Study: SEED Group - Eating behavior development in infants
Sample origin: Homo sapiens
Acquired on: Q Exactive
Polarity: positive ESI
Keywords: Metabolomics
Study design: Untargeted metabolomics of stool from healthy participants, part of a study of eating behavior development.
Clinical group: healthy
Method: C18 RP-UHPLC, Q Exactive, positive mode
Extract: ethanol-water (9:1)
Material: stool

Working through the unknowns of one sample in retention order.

add_spectrum(id=1, precursor_mz=358.2434, z="1+", rt_seconds=159, peakList={59.0496: (801, "C3H7O+"), 86.0966: 54, 87.0441: (55, "C4H7O2+"), 89.0598: (833, "C4H9O2+"), 103.0754: (999, "C5H11O2+ (piece *CCOCCOC)"), 116.0706: 63, 133.0860: 543, 147.1016: (391, "C7H15O3+ (piece *CCOCCOCCOC)"), 177.1122: (131, "C8H17O4+"), 341.2175: (267, "C15H33O8+ (NH3 lost)")})
Result: [M+NH4]+ of C15H32O8, probably COCCOCCOCCOCCOCCOCCOCCO. Confidence 0.79.
Chance of each structure for C15H32O8 [M+NH4]+: 0.79 COCCOCCOCCOCCOCCOCCOCCO; 0.21 none of these

add_spectrum(id=2, precursor_mz=497.2566, z="1+", rt_seconds=160, peakList={479.2465: (521, "C20H40NaO11+ (H2O lost)"), 480.2502: 51, 497.2571: (999, "C20H42NaO12+ precursor")})
Result: Tentatively OCCOCCOCCOCCOCCOOCCOCCOCCOCCOCCO or a related isomer (C20H42O12, [M+Na]+). This ion alone may not settle the call. Confidence 0.52.

add_spectrum(id=3, precursor_mz=400.2540, z="1+", rt_seconds=161, peakList={59.0496: (128, "C3H7O+"), 73.0286: (57, "C3H5O2+"), 87.0442: (201, "C4H7O2+"), 89.0598: (521, "C4H9O2+"), 101.0596: (52, "C5H9O2+"), 103.0390: (219, "C4H7O3+"), 117.0546: (999, "C5H9O3+"), 131.0704: (77, "C6H11O3+"), 133.0859: 391, 161.0810: (142, "C7H13O4+"), 177.1122: (113, "C8H17O4+"), 297.1537: (126, "C12H25O8+"), 355.1966: (212, "C15H31O9+ (C2H7N lost)"), 400.2554: (133, "C17H38NO9+ precursor")})
Result: Ion C17H38NO9+, likely [M+NH4]+ of C17H34O9; structure open. Confidence 0.81.

add_spectrum(id=4, precursor_mz=355.1965, z="1+", rt_seconds=161, peakList={59.0496: (245, "C3H7O+"), 87.0441: (999, "C4H7O2+"), 89.0597: (500, "C4H9O2+"), 98.0964: 105, 99.0441: (157, "C5H7O2+"), 103.0390: (100, "C4H7O3+"), 117.0546: (948, "C5H9O3+"), 133.0859: 289, 161.0809: (51, "C7H13O4+")})
Result: Ion C15H31O9+, likely [M+H]+ of C15H30O9; structure open. Confidence 0.88.
Chance of each structure for C15H30O9 [M+H]+: 0.23 O=C(O)CCOCCOCCOCCOCCOCCOCCO; 0.06 COC(=O)COCCOCCOCCOCCOCCOCCO; 0.71 none of these

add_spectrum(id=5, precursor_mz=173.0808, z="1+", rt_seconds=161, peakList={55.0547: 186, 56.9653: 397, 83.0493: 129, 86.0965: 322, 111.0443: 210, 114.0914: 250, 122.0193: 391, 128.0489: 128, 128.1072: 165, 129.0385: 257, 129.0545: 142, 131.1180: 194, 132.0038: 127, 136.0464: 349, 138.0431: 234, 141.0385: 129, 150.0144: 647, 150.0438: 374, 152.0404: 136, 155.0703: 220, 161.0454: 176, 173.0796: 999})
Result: Mass differences fit H2O to 155.0703, H2O + NH3 to 138.0431. Fragments with one fitting formula: 128.0489 C9H6N+, 111.0443 C6H7O2+, 55.0547 C4H7+. Formula: undetermined. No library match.

add_spectrum(id=6, precursor_mz=536.3269, z="1+", rt_seconds=164, peakList={73.0286: (54, "C3H5O2+"), 73.0650: (41, "C4H9O+"), 87.0441: (999, "C4H7O2+"), 89.0597: (413, "C4H9O2+"), 95.0492: (41, "C6H7O+"), 113.0597: (195, "C6H9O2+"), 131.0703: (134, "C6H11O3+"), 133.0859: 222, 175.0968: (43, "C8H15O4+"), 177.1124: (52, "C8H17O4+"), 249.1171: 184})
Result: Ion C22H50NO13+, likely [M+NH4]+ of C22H46O13; structure open. Confidence 0.84.

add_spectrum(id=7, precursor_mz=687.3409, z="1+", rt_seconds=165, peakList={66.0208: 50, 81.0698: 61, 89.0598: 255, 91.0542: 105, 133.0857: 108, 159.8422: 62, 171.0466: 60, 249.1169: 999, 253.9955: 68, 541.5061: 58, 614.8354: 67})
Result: Best ion formula, uncertain: C28H56NaO17+. A better scan would help confirm this. Some main peaks are unassigned, so the spectrum may be mixed.

add_spectrum(id=8, precursor_mz=521.2565, z="1+", rt_seconds=165, peakList={87.0441: (76, "C4H7O2+"), 89.0597: (999, "C4H9O2+"), 90.0630: 63, 133.0859: 615, 134.0893: 57, 177.1121: (151, "C8H17O4+"), 459.2800: 62})
Result: Ion C22H42NaO12+, likely [M+Na]+ of C22H42O12; structure open. This ion alone may not settle the call. Confidence 0.87.

add_spectrum(id=9, precursor_mz=504.3369, z="1+", rt_seconds=165, peakList={87.0441: (71, "C4H7O2+"), 89.0597: (999, "C4H9O2+"), 133.0859: 711, 177.1121: (212, "C8H17O4+"), 459.2799: (113, "C20H43O11+ (C2H7N lost)"), 504.3376: (44, "C22H50NO11+ precursor")})
Result: Tentatively CCOCCOCCOCCOCCOCCOCCOCCOCCOCCOCCO (C22H46O11, [M+NH4]+). Class: Organooxygen compounds. Confidence 0.64.
Chance of each structure for C22H46O11 [M+NH4]+: 0.64 CCOCCOCCOCCOCCOCCOCCOCCOCCOCCOCCO; 0.03 OCCOCCOCCOCCOCCCCOCCOCCOCCOCCOCCO; 0.33 none of these

add_spectrum(id=10, precursor_mz=543.2316, z="1+", rt_seconds=165, peakList={163.0278: 107, 189.0433: (85, "C11H6N2Na+"), 207.0540: (177, "C11H8N2NaO+"), 233.0696: 347, 251.0801: 168, 277.0954: (260, "C15H14N2NaO2+"), 303.1106: (85, "C17H16N2NaO2+"), 321.1220: (68, "C17H18N2NaO3+"), 453.2007: 80, 497.2269: (999, "C25H34N2NaO7+ (CH2O2 lost)"), 498.2302: 80})
Result: Best ion formula, uncertain: C26H36N2NaO9+. This ion alone may not settle the call. Confidence 0.62.

add_spectrum(id=11, precursor_mz=541.2827, z="1+", rt_seconds=167, peakList={523.2725: (504, "C22H44NaO12+ (H2O lost)"), 524.2758: 56, 541.2831: (999, "C22H46NaO13+ precursor")})
Result: Best ion formula, uncertain: C22H46NaO13+. A better scan would help confirm this. Confidence 0.82.
Chance of each structure for C22H46O13 [M+Na]+: 0.06 OCCOCCOCCOCCOCCOCCOCCOCCOCCOCCOCC(O)O (in silico); 0.05 OCCOCCOCCOCCOCCOCCOCCOCCOCCOCCOCCOO (in silico); 0.89 none of these

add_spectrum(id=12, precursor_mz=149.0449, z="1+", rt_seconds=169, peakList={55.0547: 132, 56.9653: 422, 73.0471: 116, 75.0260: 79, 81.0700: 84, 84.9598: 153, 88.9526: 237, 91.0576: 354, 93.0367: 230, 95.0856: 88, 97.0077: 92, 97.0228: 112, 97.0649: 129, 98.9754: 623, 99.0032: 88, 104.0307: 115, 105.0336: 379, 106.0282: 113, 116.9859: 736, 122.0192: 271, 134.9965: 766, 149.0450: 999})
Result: Formula: undetermined. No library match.

add_spectrum(id=13, precursor_mz=585.3091, z="1+", rt_seconds=170, peakList={567.2988: (352, "C24H48NaO13+ (H2O lost)"), 568.3018: 49, 585.3095: (999, "C24H50NaO14+ precursor")})
Result: Ion C24H50NaO14+, likely [M+Na]+ of C24H50O14; structure open. Class: Organooxygen compounds. This ion alone may not settle the call. Confidence 0.71.

add_spectrum(id=14, precursor_mz=580.3536, z="1+", rt_seconds=170, peakList={73.0287: (61, "C3H5O2+"), 87.0442: (999, "C4H7O2+"), 89.0598: (417, "C4H9O2+"), 95.0491: (46, "C6H7O+"), 113.0597: (229, "C6H9O2+"), 117.0911: (41, "C6H13O2+"), 131.0703: (110, "C6H11O3+"), 133.0860: 235, 157.0862: (44, "C8H13O3+"), 177.1121: (51, "C8H17O4+")})
Result: Best ion formula, uncertain: C24H54NO14+. Class: Organooxygen compounds. Confidence 0.66.
Chance of each structure for C24H50O14 [M+NH4]+: 0.20 OCCOCCOCCOCCOCCOCCOCCOCCOCCOCCOCCOCCOO; 0.04 OCCOCCOCCOCCOCCOCCOOCCOCCOCCOCCOCCOCCO; 0.76 none of these

add_spectrum(id=15, precursor_mz=565.2829, z="1+", rt_seconds=171, peakList={87.0442: (98, "C4H7O2+"), 89.0598: (999, "C4H9O2+"), 90.0630: 64, 133.0859: 574, 134.0893: 60, 177.1122: (149, "C8H17O4+")})
Result: Ion C24H46NaO13+, likely [M+Na]+ of C24H46O13; structure open. This ion alone may not settle the call. Confidence 0.80.

add_spectrum(id=16, precursor_mz=560.3278, z="1+", rt_seconds=171, peakList={58.0657: 214, 69.0338: (44, "C4H5O+"), 85.0285: (140, "C4H5O2+"), 87.0441: (287, "C4H7O2+"), 89.0598: (999, "C4H9O2+"), 99.0444: (92, "C5H7O2+"), 103.0390: (91, "C4H7O3+"), 111.0440: (43, "C6H7O2+"), 129.0547: (295, "C6H9O3+"), 133.0860: 478, 164.0709: (176, "C9H10NO2+"), 173.0814: (122, "C8H13O4+"), 177.1119: (54, "C8H17O4+"), 182.0813: (197, "C9H12NO3+"), 217.1076: (45, "C10H17O5+"), 249.1172: 49, 271.1299: 889, 272.1322: 46, 290.1038: (46, "C15H16NO5+"), 308.1482: (734, "C16H22NO5+"), 309.1521: 51})
Result: Best ion formula, uncertain: C24H50NO13+. Confidence 0.51.

add_spectrum(id=17, precursor_mz=451.2511, z="1+", rt_seconds=171, peakList={89.0599: (52, "C4H9O2+"), 105.0700: (48, "C8H9+"), 227.1039: 42, 249.1164: (104, "C6H18N4NaO5+"), 271.1299: 999, 272.1326: 57, 290.1027: 109, 307.1283: (186, "C13H20N2NaO5+"), 309.1312: 41, 451.2553: (280, "C20H36N4NaO6+ precursor")})
Result: Best ion formula, uncertain: C20H36N4NaO6+. This ion alone may not settle the call. Confidence 0.56.

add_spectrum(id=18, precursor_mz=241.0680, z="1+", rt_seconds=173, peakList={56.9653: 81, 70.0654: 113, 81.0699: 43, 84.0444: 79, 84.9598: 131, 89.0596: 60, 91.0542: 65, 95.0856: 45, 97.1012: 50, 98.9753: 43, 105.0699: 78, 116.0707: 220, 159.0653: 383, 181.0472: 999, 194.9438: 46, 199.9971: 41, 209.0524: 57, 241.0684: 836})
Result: Mass differences fit C2H4O2 to 181.0472. Fragments with one fitting formula: 91.0542 C7H7+, 89.0596 C4H9O2+, 84.0444 C4H6NO+, 70.0654 C4H8N+. Formula: undetermined. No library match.

add_spectrum(id=19, precursor_mz=550.3414, z="1+", rt_seconds=174, peakList={59.0496: (62, "C3H7O+"), 87.0441: (778, "C4H7O2+"), 89.0597: (999, "C4H9O2+"), 103.0389: (59, "C4H7O3+"), 103.0753: (58, "C5H11O2+"), 113.0596: (41, "C6H9O2+"), 131.0703: (175, "C6H11O3+"), 133.0859: 611, 175.0965: (124, "C8H15O4+"), 177.1121: (158, "C8H17O4+")})
Result: Ion C23H52NO13+, likely [M+NH4]+ of C23H48O13; structure open. Confidence 0.88.

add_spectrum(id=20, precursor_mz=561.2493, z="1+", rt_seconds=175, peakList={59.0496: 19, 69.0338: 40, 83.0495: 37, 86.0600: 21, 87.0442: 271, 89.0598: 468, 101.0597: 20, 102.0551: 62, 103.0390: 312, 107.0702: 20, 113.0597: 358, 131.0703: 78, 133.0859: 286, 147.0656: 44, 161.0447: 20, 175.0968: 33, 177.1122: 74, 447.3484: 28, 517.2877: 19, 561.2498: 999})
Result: Fragments with one fitting formula: 103.0390 C4H7O3+, 102.0551 C4H8NO2+, 89.0598 C4H9O2+, 87.0442 C4H7O2+, 83.0495 C5H7O+, 69.0338 C4H5O+. Formula candidates: C21H41N2O15+ 0.17. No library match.

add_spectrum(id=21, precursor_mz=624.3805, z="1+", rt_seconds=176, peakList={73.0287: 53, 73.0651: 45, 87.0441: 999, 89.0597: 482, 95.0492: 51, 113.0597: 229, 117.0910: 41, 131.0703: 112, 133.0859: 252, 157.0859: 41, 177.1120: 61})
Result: Fragments with one fitting formula: 89.0597 C4H9O2+, 87.0441 C4H7O2+, 73.0287 C3H5O2+. Formula: undetermined. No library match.

add_spectrum(id=22, precursor_mz=372.2585, z="1+", rt_seconds=176, peakList={73.0651: (348, "C4H9O+ (piece *CCOCC)"), 89.0598: (999, "C4H9O2+"), 90.0630: 45, 117.0910: (407, "C6H13O2+ (piece *CCOCCOCC)"), 133.0859: 539, 134.0893: 41, 161.1173: (129, "C8H17O3+ (piece *CCOCCOCCOCC)"), 177.1122: (132, "C8H17O4+"), 214.1074: 80, 355.2327: (122, "C16H35O8+ (NH3 lost)")})
Result: [M+NH4]+ of C16H34O8, probably CCOCCOCCOCCOCCOCCOCCOCCO. Class: Organooxygen compounds. Confidence 0.73.
Chance of each structure for C16H34O8 [M+NH4]+: 0.73 CCOCCOCCOCCOCCOCCOCCOCCO; 0.27 none of these
